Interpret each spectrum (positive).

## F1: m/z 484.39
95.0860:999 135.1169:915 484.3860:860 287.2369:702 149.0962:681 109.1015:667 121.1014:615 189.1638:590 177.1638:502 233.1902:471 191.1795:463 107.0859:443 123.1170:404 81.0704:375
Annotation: Small ions: 149.0962 C10H13O+, 123.1170 C9H15+, 109.1015 C8H13+, 107.0859 C8H11+, 95.0860 C7H11+, 81.0704 C6H9+. Retention time: 8.7 min.

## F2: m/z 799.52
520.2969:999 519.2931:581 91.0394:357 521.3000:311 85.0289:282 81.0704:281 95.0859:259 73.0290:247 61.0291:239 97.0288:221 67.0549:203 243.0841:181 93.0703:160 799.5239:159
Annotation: Small ions: 97.0288 C5H5O2+, 95.0859 C7H11+, 91.0394 C3H7O3+, 85.0289 C4H5O2+, 81.0704 C6H9+, 73.0290 C3H5O2+, 67.0549 C5H7+, 61.0291 C2H5O2+. Retention time: 8.7 min.

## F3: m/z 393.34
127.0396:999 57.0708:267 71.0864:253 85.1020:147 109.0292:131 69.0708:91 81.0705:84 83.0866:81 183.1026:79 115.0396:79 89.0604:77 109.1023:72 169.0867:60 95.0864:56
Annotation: Small ions: 169.0867 C9H13O3+, 127.0396 C6H7O3+, 115.0396 C5H7O3+, 109.0292 C6H5O2+, 89.0604 C4H9O2+, 81.0705 C6H9+. Retention time: 8.8 min.

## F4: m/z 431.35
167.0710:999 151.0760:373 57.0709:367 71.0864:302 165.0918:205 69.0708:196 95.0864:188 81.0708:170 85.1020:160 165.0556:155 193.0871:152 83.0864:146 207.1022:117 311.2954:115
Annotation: Small ions: 167.0710 C9H11O3+, 165.0918 C10H13O2+, 151.0760 C9H11O2+. Retention time: 8.8 min.

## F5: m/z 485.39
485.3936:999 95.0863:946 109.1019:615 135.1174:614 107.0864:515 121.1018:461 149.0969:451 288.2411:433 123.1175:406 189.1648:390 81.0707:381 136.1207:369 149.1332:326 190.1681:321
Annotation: Small ions: 149.1332 C11H17+, 123.1175 C9H15+, 109.1019 C8H13+. Retention time: 8.8 min.

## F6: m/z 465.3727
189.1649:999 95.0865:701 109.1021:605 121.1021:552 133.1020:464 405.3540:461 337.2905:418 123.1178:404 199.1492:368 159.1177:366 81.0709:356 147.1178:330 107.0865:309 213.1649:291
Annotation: Not annotated. Retention time: 8.8 min.

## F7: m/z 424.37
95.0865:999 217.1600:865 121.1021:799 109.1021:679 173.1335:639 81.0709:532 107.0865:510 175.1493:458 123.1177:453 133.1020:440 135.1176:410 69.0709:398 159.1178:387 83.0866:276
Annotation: Unknown. Retention time: 8.8 min.

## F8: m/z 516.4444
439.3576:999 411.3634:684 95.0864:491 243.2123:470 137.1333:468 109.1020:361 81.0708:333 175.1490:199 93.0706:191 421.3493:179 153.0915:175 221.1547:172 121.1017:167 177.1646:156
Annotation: Small ions: 153.0915 C9H13O2+. Retention time: 8.8 min.

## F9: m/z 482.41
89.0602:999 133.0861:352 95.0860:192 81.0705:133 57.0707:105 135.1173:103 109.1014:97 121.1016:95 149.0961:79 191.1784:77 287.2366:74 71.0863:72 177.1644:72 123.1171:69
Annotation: Small ions: 149.0961 C10H13O+, 123.1171 C9H15+, 109.1014 C8H13+, 95.0860 C7H11+, 89.0602 C4H9O2+, 81.0705 C6H9+. Often a marker: 89.0602 (polyethylene glycol unit); isomers are possible. Retention time: 8.8 min.

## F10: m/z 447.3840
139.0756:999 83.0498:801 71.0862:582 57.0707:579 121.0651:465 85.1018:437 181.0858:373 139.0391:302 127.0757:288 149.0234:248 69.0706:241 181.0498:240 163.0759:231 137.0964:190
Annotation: Small ions: 139.0391 C7H7O3+, 137.0964 C9H13O+, 127.0757 C7H11O2+, 121.0651 C8H9O+, 85.1018 C6H13+, 83.0498 C5H7O+, 71.0862 C5H11+. Retention time: 8.8 min.

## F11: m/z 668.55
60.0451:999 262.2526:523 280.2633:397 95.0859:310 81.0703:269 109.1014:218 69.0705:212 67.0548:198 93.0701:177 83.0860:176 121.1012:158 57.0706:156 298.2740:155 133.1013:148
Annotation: Small ions: 109.1014 C8H13+, 95.0859 C7H11+, 93.0701 C7H9+, 83.0860 C6H11+, 81.0703 C6H9+, 69.0705 C5H9+, 67.0548 C5H7+, 60.0451 C2H6NO+. Retention time: 8.8 min.

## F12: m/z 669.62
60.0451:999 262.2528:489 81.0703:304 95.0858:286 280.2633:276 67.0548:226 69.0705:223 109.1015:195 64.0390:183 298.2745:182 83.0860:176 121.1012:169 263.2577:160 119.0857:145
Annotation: Tentatively the lipid Cer 41:1;O4 (C41H81NO5, [M+H]+). What was isolated is the M+1 isotope of that ion. Retention time: 8.8 min.

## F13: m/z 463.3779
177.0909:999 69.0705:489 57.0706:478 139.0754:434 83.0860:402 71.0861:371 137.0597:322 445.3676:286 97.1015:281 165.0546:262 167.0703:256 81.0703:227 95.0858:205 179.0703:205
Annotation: Small ions: 97.1015 C7H13+, 95.0858 C7H11+, 83.0860 C6H11+, 81.0703 C6H9+, 71.0861 C5H11+, 69.0705 C5H9+. Retention time: 8.9 min.

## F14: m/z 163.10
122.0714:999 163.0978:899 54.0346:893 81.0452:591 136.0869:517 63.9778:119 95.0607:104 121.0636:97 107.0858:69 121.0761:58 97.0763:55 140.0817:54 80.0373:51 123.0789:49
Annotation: Small ions: 107.0858 C8H11+, 95.0607 C5H7N2+, 81.0452 C4H5N2+. Retention time: 8.9 min.

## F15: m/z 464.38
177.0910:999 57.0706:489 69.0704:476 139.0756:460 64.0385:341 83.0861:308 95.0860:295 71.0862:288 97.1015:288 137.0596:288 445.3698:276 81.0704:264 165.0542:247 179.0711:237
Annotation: Composition C29H51O4+; not identified further. What was isolated is the M+1 isotope of that ion. Retention time: 8.9 min.

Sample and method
Species: Euphorbiaceae
Mass spectrometer: Q-Exactive Plus
Preparation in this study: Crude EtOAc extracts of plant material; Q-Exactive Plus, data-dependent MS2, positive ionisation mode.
Method: Q-Exactive Plus, ddMS2, positive mode
Setting: New Caledonia
Extract: ethyl acetate
Material: plant crude extract
Project: New Caledonian Euphorbiaceae part1
